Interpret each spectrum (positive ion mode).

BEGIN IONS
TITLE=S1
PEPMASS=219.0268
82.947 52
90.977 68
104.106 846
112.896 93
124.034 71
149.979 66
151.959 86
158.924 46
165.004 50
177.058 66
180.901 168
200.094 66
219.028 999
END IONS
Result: Likely inorganic or metal-containing ion. This scan alone may not settle the call. Confidence 0.77. Retention time: 0.3 min.

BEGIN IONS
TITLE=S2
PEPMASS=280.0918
86.093 46
98.921 123
104.107 178 C5H14NO+
112.897 75
134.018 39
170.855 36
180.904 79
206.056 42 C5H14NNaO4P+ (C3H6O2 lost)
214.012 34
219.012 35
221.019 803 C5H11NaO6P+ (C3H9N lost)
222.022 156
244.017 67
246.954 61
280.092 999 C8H20NNaO6P+ precursor
END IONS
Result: [M+Na]+ of C8H20NO6P; best candidate, uncertain: Glycero-3-phosphocholine, C[N+](C)(C)CCOP(=O)([O-])OCC(O)CO. Likely class: Glycerophospholipids. Confidence 0.56. Retention time: 0.3 min.
Ranked candidates for C8H20NO6P [M+Na]+: Glycero-3-phosphocholine, C[N+](C)(C)CCOP(=O)([O-])OCC(O)CO 0.56; beta-glycerylphosphocholine, C[N+](C)(C)CCOP(=O)([O-])OC(CO)CO 0.11; not listed 0.33

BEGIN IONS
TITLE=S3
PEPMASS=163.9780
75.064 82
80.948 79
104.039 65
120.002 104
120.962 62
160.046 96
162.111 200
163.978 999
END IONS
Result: Ion formula probably C2H7KNO3S+. This ion alone may not settle the call. Retention time: 0.3 min.

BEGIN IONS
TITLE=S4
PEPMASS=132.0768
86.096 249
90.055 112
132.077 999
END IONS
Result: Ion formula C4H10N3O2+; adduct and structure open. Retention time: 0.3 min.

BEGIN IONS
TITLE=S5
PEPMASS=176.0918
84.045 308 C4H6NO+ (C3H8O3 lost)
85.046 19
102.054 30 C4H8NO2+ (piece *CCC(N)C(=O)O)
130.049 463 C5H8NO3+ (C2H6O lost)
130.086 385 C6H12NO2+ (CH2O2 lost)
131.035 39
134.047 24
159.066 62 C7H11O4+ (NH3 lost)
176.092 999 C7H14NO4+ precursor
END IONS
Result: Likely Poly(gamma-ethyl L-glutamate), CCOC(=O)CCC(N)C(=O)O (C7H13NO4, [M+H]+). Likely class: Carboxylic acids and derivatives. Confidence 0.75. Retention time: 0.4 min.
Ranked candidates for C7H13NO4 [M+H]+: Poly(gamma-ethyl L-glutamate), CCOC(=O)CCC(N)C(=O)O 0.75; not listed 0.25

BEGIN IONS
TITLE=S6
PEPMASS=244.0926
112.050 999 C4H6N3O+
113.035 722 C4H5N2O2+
115.038 57
128.021 76
128.075 65
133.046 60
141.010 55
154.033 102
154.087 63 C8H12NO2+ (CH2N2O3 lost)
158.016 70
158.976 180
162.018 60
166.055 55
189.010 68
195.020 60
204.978 263
206.935 60
215.034 68
221.161 123
222.994 73
228.129 86
244.089 172
END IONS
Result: Likely formula C9H13N3O5 ([M+H]+, ion C9H14N3O5+). Confidence 0.72. Retention time: 0.4 min.
Ranked candidates for C9H13N3O5 [M+H]+: CC(=O)c1ncn(C2OC(CO)C(O)C2O)n1 0.21; NC(=O)c1ccn(C2OC(CO)C(O)C2O)n1 0.06; not listed 0.73

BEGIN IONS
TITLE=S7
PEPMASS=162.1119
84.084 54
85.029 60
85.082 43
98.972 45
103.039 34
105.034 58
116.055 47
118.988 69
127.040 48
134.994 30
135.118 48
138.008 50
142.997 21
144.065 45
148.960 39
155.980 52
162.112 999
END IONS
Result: Ion formula probably C7H16NO3+. This scan alone may not settle the call. Retention time: 0.4 min.

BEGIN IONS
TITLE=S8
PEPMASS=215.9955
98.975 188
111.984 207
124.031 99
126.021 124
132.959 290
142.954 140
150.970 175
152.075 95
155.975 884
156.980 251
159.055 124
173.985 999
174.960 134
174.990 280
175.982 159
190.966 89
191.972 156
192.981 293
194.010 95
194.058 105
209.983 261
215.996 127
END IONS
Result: Likely inorganic or metal-containing ion. Confidence 0.80. Retention time: 0.5 min.

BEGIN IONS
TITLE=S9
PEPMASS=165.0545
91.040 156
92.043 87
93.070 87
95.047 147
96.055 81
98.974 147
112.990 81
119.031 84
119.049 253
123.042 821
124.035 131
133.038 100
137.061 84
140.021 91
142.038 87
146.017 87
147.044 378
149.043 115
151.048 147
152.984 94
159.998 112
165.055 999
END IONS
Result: Ion formula C9H9O3+; adduct and structure open. Retention time: 0.6 min.

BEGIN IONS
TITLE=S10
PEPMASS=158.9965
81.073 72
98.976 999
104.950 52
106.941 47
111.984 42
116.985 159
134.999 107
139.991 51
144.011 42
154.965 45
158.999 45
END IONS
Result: Likely inorganic or metal-containing ion. Confidence 0.80. Retention time: 0.6 min.

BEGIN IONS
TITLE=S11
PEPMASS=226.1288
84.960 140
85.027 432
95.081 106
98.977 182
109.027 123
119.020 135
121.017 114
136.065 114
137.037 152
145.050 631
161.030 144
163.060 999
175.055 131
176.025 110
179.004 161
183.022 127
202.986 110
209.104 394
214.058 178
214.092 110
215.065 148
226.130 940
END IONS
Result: Losses from the precursor: NH3 to 209.104. No confident formula. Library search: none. Retention time: 0.6 min.

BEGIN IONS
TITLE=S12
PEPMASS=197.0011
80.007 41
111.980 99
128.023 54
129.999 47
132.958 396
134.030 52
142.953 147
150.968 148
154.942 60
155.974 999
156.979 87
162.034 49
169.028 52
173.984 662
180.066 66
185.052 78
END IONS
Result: Likely inorganic or metal-containing ion. Confidence 0.80. Retention time: 0.6 min.

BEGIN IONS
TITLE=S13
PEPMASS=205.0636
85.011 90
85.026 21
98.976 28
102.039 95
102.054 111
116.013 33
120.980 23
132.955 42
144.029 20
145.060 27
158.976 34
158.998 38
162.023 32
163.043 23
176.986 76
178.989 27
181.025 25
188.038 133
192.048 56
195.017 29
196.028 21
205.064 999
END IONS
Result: Ion formula probably C7H13N2O3S+. Retention time: 0.7 min.

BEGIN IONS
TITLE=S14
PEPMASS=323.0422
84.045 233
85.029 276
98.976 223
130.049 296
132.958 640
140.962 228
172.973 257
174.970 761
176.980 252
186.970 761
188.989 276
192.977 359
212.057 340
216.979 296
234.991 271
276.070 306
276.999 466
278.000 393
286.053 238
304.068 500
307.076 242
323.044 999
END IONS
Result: No confident formula. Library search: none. Retention time: 0.7 min.

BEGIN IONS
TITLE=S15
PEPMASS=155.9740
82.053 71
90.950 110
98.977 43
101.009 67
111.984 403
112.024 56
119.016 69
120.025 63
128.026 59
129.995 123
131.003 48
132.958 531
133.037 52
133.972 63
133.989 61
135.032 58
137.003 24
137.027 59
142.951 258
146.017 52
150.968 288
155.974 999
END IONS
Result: Likely inorganic or metal-containing ion. Confidence 0.80. Retention time: 0.7 min.

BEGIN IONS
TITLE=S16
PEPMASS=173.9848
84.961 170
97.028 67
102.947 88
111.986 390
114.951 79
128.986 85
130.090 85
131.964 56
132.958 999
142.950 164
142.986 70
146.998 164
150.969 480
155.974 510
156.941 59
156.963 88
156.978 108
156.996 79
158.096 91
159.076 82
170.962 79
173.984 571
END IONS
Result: Likely inorganic or metal-containing ion. Confidence 0.80. Retention time: 0.8 min.

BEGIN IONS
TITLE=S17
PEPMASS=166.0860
120.080 999 C8H10N+ (CH2O2 lost)
121.084 101
166.087 520 C9H12NO2+ precursor
END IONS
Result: Ion formula probably C9H12NO2+. This scan alone may not settle the call. Confidence 0.90. Retention time: 0.8 min.
Ranked candidates: Cinnamic acid, O=C(O)C=Cc1ccccc1 as [M+NH4]+ 0.24; Phenylalanine, NC(Cc1ccccc1)C(=O)O as [M+H]+ 0.06; not listed 0.70

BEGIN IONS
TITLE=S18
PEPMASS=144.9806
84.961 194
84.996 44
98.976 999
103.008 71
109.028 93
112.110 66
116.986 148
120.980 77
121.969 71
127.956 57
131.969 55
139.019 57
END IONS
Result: Likely calcium adduct ion: CaC3H5O4+. Confidence 0.70. Retention time: 0.9 min.

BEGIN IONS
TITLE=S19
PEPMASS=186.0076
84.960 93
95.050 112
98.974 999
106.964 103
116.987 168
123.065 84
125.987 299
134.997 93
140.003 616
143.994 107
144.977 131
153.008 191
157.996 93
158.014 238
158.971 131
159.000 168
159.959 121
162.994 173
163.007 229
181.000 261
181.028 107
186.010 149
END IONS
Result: Likely calcium adduct ion: CaC6H7N2ONa+. This scan alone may not settle the call. Confidence 0.89. Retention time: 0.9 min.

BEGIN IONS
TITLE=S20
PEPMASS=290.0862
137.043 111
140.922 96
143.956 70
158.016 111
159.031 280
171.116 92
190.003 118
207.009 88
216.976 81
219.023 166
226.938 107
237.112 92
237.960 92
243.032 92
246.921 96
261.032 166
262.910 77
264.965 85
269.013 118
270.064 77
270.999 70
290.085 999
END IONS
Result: Ion formula C10H13N5NaO4+; adduct and structure open. This ion alone may not settle the call. Retention time: 0.9 min.

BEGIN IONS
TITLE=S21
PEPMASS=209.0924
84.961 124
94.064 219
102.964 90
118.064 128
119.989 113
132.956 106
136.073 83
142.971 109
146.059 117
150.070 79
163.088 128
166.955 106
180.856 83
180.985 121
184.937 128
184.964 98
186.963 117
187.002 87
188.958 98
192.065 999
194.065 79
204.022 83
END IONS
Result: Losses from the precursor: NH3 to 192.065, CH2O2 to 163.088. Ranked ion formulas (unconfirmed): C10H13N2O3+ 0.77. Top candidate: [M+H]+ of C10H12N2O3. If C10H13N2O3+: assigned ions: 192.065 C10H10NO3+, 146.059 C9H8NO+, 118.064 C8H8N+, 94.064 C6H8N+. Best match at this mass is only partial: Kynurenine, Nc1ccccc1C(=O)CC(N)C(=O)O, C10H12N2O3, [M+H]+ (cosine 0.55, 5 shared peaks). Retention time: 0.9 min.

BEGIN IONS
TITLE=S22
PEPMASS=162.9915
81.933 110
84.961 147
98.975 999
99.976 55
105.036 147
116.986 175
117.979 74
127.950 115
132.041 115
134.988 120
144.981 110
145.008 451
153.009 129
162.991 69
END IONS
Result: Likely inorganic or metal-containing ion. Confidence 0.80. Retention time: 1.0 min.

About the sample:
MS platform: maXis
Run type: pooled QC
Study: CalTech murine model autism study
